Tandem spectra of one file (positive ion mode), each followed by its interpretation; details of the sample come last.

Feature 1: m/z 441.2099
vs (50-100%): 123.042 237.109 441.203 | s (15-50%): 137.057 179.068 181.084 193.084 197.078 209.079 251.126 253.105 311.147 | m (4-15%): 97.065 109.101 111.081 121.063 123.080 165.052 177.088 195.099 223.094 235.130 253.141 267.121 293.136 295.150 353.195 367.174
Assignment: Small ions: 123.080 C8H11O+, 111.081 C7H11O+, 109.101 C8H13+, 97.065 C6H9O+. Candidate ion formulas, none certain: C20H34NaO9+ (score 0.33, explains 100%). Observed at 11.1 min.

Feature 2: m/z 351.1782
vs (50-100%): 293.136 [C14H22NaO5+] 351.178 [precursor] | s (15-50%): 235.095 [C11H16NaO4+] | m (4-15%): 109.101 [C8H13+] 123.042 [C5H8NaO2+] 123.080 [C8H11O+] 137.021 [C5H6NaO3+] 179.068 [C8H12NaO3+] 193.084 [C9H14NaO3+] 233.115 [C12H18NaO3+] 237.110 [C11H18NaO4+] 251.126 [C12H20NaO4+] | w (0-4%): 89.060 [C4H9O2+] 95.086 [C7H11+] 97.065 121.101 123.117 125.021 137.096 151.096 [C6H15O4+] 163.072 177.090 181.084 221.115 235.130 263.127 291.123 291.157 [C15H24NaO4+]
Assignment: C17H28NaO6+; most likely C17H28O6 as [M+Na]+. No structure assigned. Estimated probability 0.86. Observed at 11.1 min.

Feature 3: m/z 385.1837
vs (50-100%): 123.042 [C5H8NaO2+] 137.057 [C6H10NaO2+] 237.110 [C11H18NaO4+] 385.182 [precursor] | s (15-50%): 179.068 [C8H12NaO3+] 181.084 [C8H14NaO3+] 193.084 [C9H14NaO3+] 197.079 [C8H14NaO4+] 255.120 [C11H20NaO5+] 311.147 [C14H24NaO6+] | m (4-15%): 95.085 [C7H11+] 97.065 [C6H9O+] 99.044 [C5H7O2+] 101.060 [C5H9O2+] 107.086 [C8H11+] 121.062 [C6H10NaO+] 123.080 [C8H11O+] 125.021 [C4H6NaO3+] 137.096 [C9H13O+] 139.074 177.089 [C9H14NaO2+] 179.105 [C9H16NaO2+] 183.063 [C7H12NaO4+] 195.099 [C9H16NaO3+] 251.126 [C12H20NaO4+] 253.105 [C11H18NaO5+] 279.121 [C13H20NaO5+] 293.136 [C14H22NaO5+]
Assignment: Tentative composition C17H30NaO8+. Estimated probability 0.62. Observed at 11.1 min.

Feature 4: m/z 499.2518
vs (50-100%): 123.042 [C5H8NaO2+] 237.110 [C11H18NaO4+] | s (15-50%): 137.057 [C6H10NaO2+] 179.068 [C8H12NaO3+] 181.084 [C8H14NaO3+] 193.084 [C9H14NaO3+] 195.099 [C9H16NaO3+] 197.079 [C8H14NaO4+] 251.125 [C12H20NaO4+] 295.152 [C14H24NaO5+] 311.146 [C14H24NaO6+] 499.250 [precursor] | m (4-15%): 109.102 [C8H13+] 121.063 [C6H10NaO+] 123.081 [C8H11O+] 153.053 [C6H10NaO3+] 163.073 [C8H12NaO2+] 177.089 [C9H14NaO2+] 211.095 [C9H16NaO4+] 223.095 [C10H16NaO4+] 235.130 [C12H20NaO3+] 253.105 [C11H18NaO5+] 277.142 [C14H22NaO4+] 293.137 [C14H22NaO5+] 309.165 351.179 [C17H28NaO6+] 369.189 [C17H30NaO7+] 425.214 [C20H34NaO8+]
Assignment: Tentative composition C23H40NaO10+. A better scan would help confirm this. Estimated probability 0.73. Observed at 11.1 min.

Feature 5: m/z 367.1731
vs (50-100%): 123.042 [C5H8NaO2+] 137.057 [C6H10NaO2+] 179.068 [C8H12NaO3+] 237.110 [C11H18NaO4+] 367.173 [precursor] | s (15-50%): 121.062 [C6H10NaO+] 125.021 [C4H6NaO3+] 193.084 [C9H14NaO3+] 195.099 [C9H16NaO3+] 293.136 [C14H22NaO5+] 309.131 [C14H22NaO6+] 309.168 [C15H26NaO5+] | m (4-15%): 95.086 [C7H11+] 109.101 [C8H13+] 123.080 [C8H11O+] 165.053 [C7H10NaO3+] 181.084 [C8H14NaO3+] 195.062 [C8H12NaO4+] 209.078 [C9H14NaO4+] 219.100 [C11H16NaO3+] 223.094 [C10H16NaO4+] 235.094 [C11H16NaO4+] 235.131 [C12H20NaO3+] 249.110 [C12H18NaO4+] 251.126 [C12H20NaO4+] 265.141 [C13H22NaO4+] 279.157 [C14H24NaO4+] 307.150
Assignment: C17H28NaO7+; most likely C17H28O7 as [M+Na]+. No structure assigned. Estimated probability 0.84. Observed at 11.2 min.

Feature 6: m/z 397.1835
vs (50-100%): 144.081 209.079 [C9H14NaO4+] | s (15-50%): 123.042 [C5H8NaO2+] 237.110 [C11H18NaO4+] 397.181 [precursor] | m (4-15%): 121.062 [C6H10NaO+] 137.057 [C6H10NaO2+] 161.107 179.067 [C8H12NaO3+] 181.083 193.084 [C9H14NaO3+] 207.099 [C10H16NaO3+] 223.093 [C10H16NaO4+] 267.121 [C12H20NaO5+] 323.147 [C15H24NaO6+] | w (0-4%): 95.085 97.065 109.101 159.093 177.088 179.104 225.073 235.093 235.130 293.135 309.167 339.140 365.156
Assignment: C18H30NaO8+; most likely C18H30O8 as [M+Na]+. No structure assigned. A better scan would help confirm this. Estimated probability 0.83. Observed at 11.2 min.

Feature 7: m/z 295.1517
vs (50-100%): 237.110 [C11H18NaO4+] 295.152 [precursor] | s (15-50%): 90.977 123.042 [C5H8NaO2+] 179.068 [C8H12NaO3+] 195.099 [C9H16NaO3+] | m (4-15%): 123.081 [C8H11O+] 137.057 [C6H10NaO2+] 158.964 181.084 [C8H14NaO3+] 207.099 [C10H16NaO3+] | w (0-4%): 95.085 97.065 99.044 107.086 109.101 121.101 125.021 125.096 137.096 149.132 159.117 177.089 179.105 221.115 223.094 235.131 249.110
Assignment: Tentative composition C14H24NaO5+. Estimated probability 0.58. Observed at 11.2 min.

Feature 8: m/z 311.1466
vs (50-100%): 237.110 [C11H18NaO4+] 311.147 [precursor] | s (15-50%): 123.042 [C5H8NaO2+] 137.058 [C6H10NaO2+] 179.068 [C8H12NaO3+] 181.084 [C8H14NaO3+] 193.084 [C9H14NaO3+] | m (4-15%): 95.086 [C7H11+] 97.065 [C6H9O+] 99.044 [C5H7O2+] 109.101 [C8H13+] 111.080 [C7H11O+] 121.062 [C6H10NaO+] 121.101 [C9H13+] 123.080 [C8H11O+] 125.021 [C4H6NaO3+] 139.075 [C8H11O2+] 175.035 195.099 [C9H16NaO3+] 223.094 [C10H16NaO4+] 253.105 [C11H18NaO5+] 253.140 | w (0-4%): 83.086 [C6H11+] 113.060 [C6H9O2+] 123.117 [C9H15+] 137.096 [C9H13O+] 149.132 [C11H17+] 251.125 [C12H20NaO4+]
Assignment: C14H24NaO6+; most likely C14H24O6 as [M+Na]+. No structure assigned. Estimated probability 0.86. Observed at 11.2 min.

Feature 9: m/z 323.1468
vs (50-100%): 323.147 [precursor] | s (15-50%): 265.105 [C12H18NaO5+] | m (4-15%): 123.042 [C5H8NaO2+] 177.089 [C9H14NaO2+] 193.084 [C9H14NaO3+] 209.079 [C9H14NaO4+] 235.131 [C12H20NaO3+] | w (0-4%): 95.086 [C7H11+] 97.065 [C6H9O+] 99.044 109.101 121.101 [C9H13+] 123.080 [C8H11O+] 123.117 125.021 137.058 [C6H10NaO2+] 179.068 [C8H12NaO3+] 179.105 191.068 [C9H12NaO3+] 219.100 [C11H16NaO3+] 223.094 [C10H16NaO4+] 237.111 [C11H18NaO4+] 247.095 249.110 263.126 [C13H20NaO4+] 277.139 282.221 305.136 [C15H22NaO5+]
Assignment: C15H24NaO6+; most likely C15H24O6 as [M+Na]+. No structure assigned. Estimated probability 0.88. Observed at 11.2 min.

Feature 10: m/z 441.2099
vs (50-100%): 123.042 [C5H8NaO2+] | s (15-50%): 121.062 [C6H10NaO+] 137.057 [C6H10NaO2+] 179.068 [C8H12NaO3+] 181.083 [C8H14NaO3+] 193.084 [C9H14NaO3+] 195.099 [C9H16NaO3+] 197.078 [C8H14NaO4+] 237.110 [C11H18NaO4+] 251.126 [C12H20NaO4+] 253.104 [C11H18NaO5+] 311.147 [C14H24NaO6+] | m (4-15%): 97.065 [C6H9O+] 109.101 [C8H13+] 123.080 [C8H11O+] 163.073 [C8H12NaO2+] 165.053 [C7H10NaO3+] 177.088 [C9H14NaO2+] 209.078 [C9H14NaO4+] 211.095 [C9H16NaO4+] 223.095 [C10H16NaO4+] 235.131 [C12H20NaO3+] 253.141 [C12H22NaO4+] 267.121 [C12H20NaO5+] 279.120 [C13H20NaO5+] 293.136 [C14H22NaO5+] 295.152 [C14H24NaO5+] 367.172 [C17H28NaO7+]
Assignment: C20H34NaO9+; most likely C20H34O9 as [M+Na]+. No structure assigned. Estimated probability 0.87. Observed at 11.2 min.

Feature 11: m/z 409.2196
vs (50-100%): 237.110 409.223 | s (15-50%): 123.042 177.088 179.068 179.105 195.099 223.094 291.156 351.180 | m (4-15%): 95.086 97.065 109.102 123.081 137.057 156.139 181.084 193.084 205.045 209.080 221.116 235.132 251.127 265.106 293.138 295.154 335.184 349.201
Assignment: Small ions: 123.081 C8H11O+, 109.102 C8H13+, 97.065 C6H9O+, 95.086 C7H11+. Candidate ion formulas, none certain: C20H34NaO7+ (score 0.18, explains 84%). Observed at 11.2 min.

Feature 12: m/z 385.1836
vs (50-100%): 123.042 [C5H8NaO2+] 137.057 [C6H10NaO2+] 237.110 [C11H18NaO4+] 385.182 [precursor] | s (15-50%): 179.068 [C8H12NaO3+] 193.084 [C9H14NaO3+] 197.079 [C8H14NaO4+] 255.120 [C11H20NaO5+] 311.147 [C14H24NaO6+] | m (4-15%): 97.065 [C6H9O+] 99.044 [C5H7O2+] 111.080 [C7H11O+] 121.062 [C6H10NaO+] 123.080 [C8H11O+] 125.021 [C4H6NaO3+] 139.074 [C6H12NaO2+] 144.081 177.089 [C9H14NaO2+] 179.104 [C9H16NaO2+] 181.084 [C8H14NaO3+] 183.062 [C7H12NaO4+] 195.099 [C9H16NaO3+] 211.094 [C9H16NaO4+] 223.094 [C10H16NaO4+] 251.125 [C12H20NaO4+] 253.104 [C11H18NaO5+] 279.120 [C13H20NaO5+] 293.135
Assignment: Tentative composition C17H30NaO8+. Estimated probability 0.62. Observed at 11.2 min.

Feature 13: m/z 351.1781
vs (50-100%): 293.136 [C14H22NaO5+] 351.178 [precursor] | s (15-50%): 123.042 [C5H8NaO2+] 235.095 [C11H16NaO4+] | m (4-15%): 179.068 [C8H12NaO3+] 193.084 [C9H14NaO3+] 233.115 [C12H18NaO3+] 237.110 [C11H18NaO4+] 291.157 [C15H24NaO4+] | w (0-4%): 95.085 109.101 [C8H13+] 121.101 123.080 [C8H11O+] 137.057 137.096 177.089 181.083 195.099 209.079 219.099 235.131 249.146 251.125 [C12H20NaO4+] 263.125 263.200 277.142 291.120 [C14H20NaO5+] 293.169
Assignment: C17H28NaO6+; most likely C17H28O6 as [M+Na]+. No structure assigned. Estimated probability 0.87. Observed at 11.2 min.

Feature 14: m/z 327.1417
vs (50-100%): 123.042 [C5H8NaO2+] 137.057 [C6H10NaO2+] 197.079 [C8H14NaO4+] 327.141 [precursor] | s (15-50%): 90.977 97.065 [C6H9O+] 121.063 [C6H10NaO+] 123.080 [C8H11O+] 125.021 [C4H6NaO3+] 139.073 [C6H12NaO2+] 179.068 [C8H12NaO3+] 181.083 [C8H14NaO3+] 191.029 195.100 [C9H16NaO3+] 237.109 [C11H18NaO4+] 253.105 [C11H18NaO5+] | m (4-15%): 89.060 [C4H9O2+] 95.086 [C7H11+] 99.044 [C5H7O2+] 109.065 [C7H9O+] 109.101 [C8H13+] 111.081 [C7H11O+] 113.060 [C6H9O2+] 132.987 164.082 209.080 211.094 [C9H16NaO4+] 269.136 [C12H22NaO5+]
Assignment: C14H24NaO7+; most likely C14H24O7 as [M+Na]+. No structure assigned. Estimated probability 0.86. Observed at 11.2 min.

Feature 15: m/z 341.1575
vs (50-100%): 341.157 [precursor] | s (15-50%): 123.042 [C5H8NaO2+] 137.057 [C6H10NaO2+] 183.063 [C7H12NaO4+] 193.084 [C9H14NaO3+] 209.079 [C9H14NaO4+] 237.110 [C11H18NaO4+] | m (4-15%): 95.086 [C7H11+] 97.065 [C6H9O+] 99.044 [C5H7O2+] 109.065 [C7H9O+] 109.101 [C8H13+] 113.059 [C6H9O2+] 121.063 [C6H10NaO+] 121.101 [C9H13+] 123.081 [C8H11O+] 177.089 [C9H14NaO2+] 179.068 [C8H12NaO3+] 181.083 [C8H14NaO3+] 197.078 [C8H14NaO4+] 205.045 211.094 [C9H16NaO4+] 235.131 [C12H20NaO3+] 249.110 [C12H18NaO4+] 253.105 [C11H18NaO5+] 267.121 [C12H20NaO5+] | w (0-4%): 193.120 [C10H18NaO2+] 195.099 [C9H16NaO3+]
Assignment: C15H26NaO7+; most likely C15H26O7 as [M+Na]+. No structure assigned. Estimated probability 0.75. Observed at 11.2 min.

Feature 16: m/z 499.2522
vs (50-100%): 123.042 [C5H8NaO2+] 237.110 [C11H18NaO4+] 499.249 [precursor] | s (15-50%): 90.977 137.058 [C6H10NaO2+] 158.964 179.068 [C8H12NaO3+] 181.084 [C8H14NaO3+] 193.083 [C9H14NaO3+] 195.099 [C9H16NaO3+] 197.079 [C8H14NaO4+] 226.952 235.131 [C12H20NaO3+] 251.125 [C12H20NaO4+] 253.105 [C11H18NaO5+] 295.150 311.149 [C16H23O6+] | m (4-15%): 121.063 [C6H10NaO+] 123.081 [C8H11O+] 177.089 [C9H14NaO2+] 179.104 [C9H16NaO2+] 209.079 [C9H14NaO4+] 211.094 [C9H16NaO4+] 223.094 [C10H16NaO4+] 293.135 [C14H22NaO5+] 309.168 [C15H26NaO5+] 351.178 [C17H28NaO6+] 369.188 [C17H30NaO7+]
Assignment: Tentative composition C23H40NaO10+. Estimated probability 0.75. Observed at 11.2 min.

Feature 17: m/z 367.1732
vs (50-100%): 123.042 [C5H8NaO2+] 137.057 [C6H10NaO2+] 237.110 [C11H18NaO4+] 367.173 [precursor] | s (15-50%): 179.068 [C8H12NaO3+] 193.084 [C9H14NaO3+] 293.137 [C14H22NaO5+] 309.167 [C15H26NaO5+] | m (4-15%): 97.065 [C6H9O+] 121.062 [C6H10NaO+] 123.080 [C8H11O+] 125.021 [C4H6NaO3+] 162.998 164.081 165.053 [C7H10NaO3+] 177.089 [C9H14NaO2+] 181.083 [C8H14NaO3+] 195.100 [C9H16NaO3+] 209.078 [C9H14NaO4+] 223.094 [C10H16NaO4+] 235.094 [C11H16NaO4+] 235.130 [C12H20NaO3+] 249.110 [C12H18NaO4+] 253.105 [C11H18NaO5+] 265.141 [C13H22NaO4+] 279.157 [C14H24NaO4+] 307.152 [C15H24NaO5+] 309.131 [C14H22NaO6+]
Assignment: C17H28NaO7+; most likely C17H28O7 as [M+Na]+. No structure assigned. Estimated probability 0.85. Observed at 11.3 min.

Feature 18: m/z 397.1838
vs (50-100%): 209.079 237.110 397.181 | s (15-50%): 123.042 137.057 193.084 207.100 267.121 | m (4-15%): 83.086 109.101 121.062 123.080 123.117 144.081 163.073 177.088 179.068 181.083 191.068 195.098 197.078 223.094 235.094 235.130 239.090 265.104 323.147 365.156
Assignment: Small ions: 123.117 C9H15+, 109.101 C8H13+. Candidate ion formulas, none certain: C18H30NaO8+ (score 0.33, explains 96%). Observed at 11.3 min.

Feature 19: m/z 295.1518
vs (50-100%): 237.110 [C11H18NaO4+] 295.152 [precursor] | s (15-50%): 90.977 123.042 [C5H8NaO2+] 158.964 179.068 [C8H12NaO3+] 195.099 [C9H16NaO3+] | m (4-15%): 123.081 [C8H11O+] 137.057 [C6H10NaO2+] 181.084 [C8H14NaO3+] 207.100 [C10H16NaO3+] | w (0-4%): 95.086 97.065 99.044 109.101 121.101 125.021 137.096 165.089 177.089 179.103 219.138 221.115 223.095 226.951 235.131 249.110 277.142
Assignment: Tentative composition C14H24NaO5+. Estimated probability 0.58. Observed at 11.3 min.

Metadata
Source given for the study: Coral
Acquired on: Q Exactive
Dataset: Coral Organelles
